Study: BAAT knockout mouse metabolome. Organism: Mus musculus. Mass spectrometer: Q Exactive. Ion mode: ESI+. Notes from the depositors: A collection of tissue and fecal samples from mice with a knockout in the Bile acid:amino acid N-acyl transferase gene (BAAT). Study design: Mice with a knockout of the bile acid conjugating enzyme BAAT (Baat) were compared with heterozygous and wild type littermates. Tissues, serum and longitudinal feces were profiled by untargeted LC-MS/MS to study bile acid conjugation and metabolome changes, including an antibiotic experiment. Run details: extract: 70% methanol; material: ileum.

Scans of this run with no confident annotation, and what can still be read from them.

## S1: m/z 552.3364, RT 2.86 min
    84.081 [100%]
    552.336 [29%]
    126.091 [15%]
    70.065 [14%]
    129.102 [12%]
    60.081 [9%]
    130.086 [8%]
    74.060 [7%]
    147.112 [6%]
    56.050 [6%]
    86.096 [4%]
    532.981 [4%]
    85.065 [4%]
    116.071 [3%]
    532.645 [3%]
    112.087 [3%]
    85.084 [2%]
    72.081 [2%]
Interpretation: Tentative composition C26H50NO11+. The call may need more than this one scan.

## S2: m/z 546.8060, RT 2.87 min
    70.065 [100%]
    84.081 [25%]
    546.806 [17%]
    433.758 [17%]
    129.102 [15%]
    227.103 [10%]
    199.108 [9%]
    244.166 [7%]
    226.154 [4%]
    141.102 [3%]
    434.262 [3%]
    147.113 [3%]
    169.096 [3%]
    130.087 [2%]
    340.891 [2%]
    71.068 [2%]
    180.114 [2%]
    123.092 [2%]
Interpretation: Fragments with one fitting formula: 129.102 C6H13N2O+, 84.081 C5H10N+, 70.065 C4H8N+.

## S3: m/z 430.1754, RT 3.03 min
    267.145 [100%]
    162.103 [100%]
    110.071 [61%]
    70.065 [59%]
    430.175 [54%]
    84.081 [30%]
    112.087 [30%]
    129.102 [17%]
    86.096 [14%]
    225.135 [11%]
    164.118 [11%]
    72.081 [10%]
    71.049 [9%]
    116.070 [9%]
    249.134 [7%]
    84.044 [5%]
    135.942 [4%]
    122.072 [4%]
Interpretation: Tentative formulas, best first: C17H28N5O6S+ 0.32. Fragments with one fitting formula: 164.118 C9H14N3+, 162.103 C9H12N3+, 129.102 C6H13N2O+, 116.070 C5H10NO2+, 112.087 C5H10N3+, 110.071 C5H8N3+, 86.096 C5H12N+, 84.081 C5H10N+, 84.044 C4H6NO+, 72.081 C4H10N+, 71.049 C4H7O+, 70.065 C4H8N+.
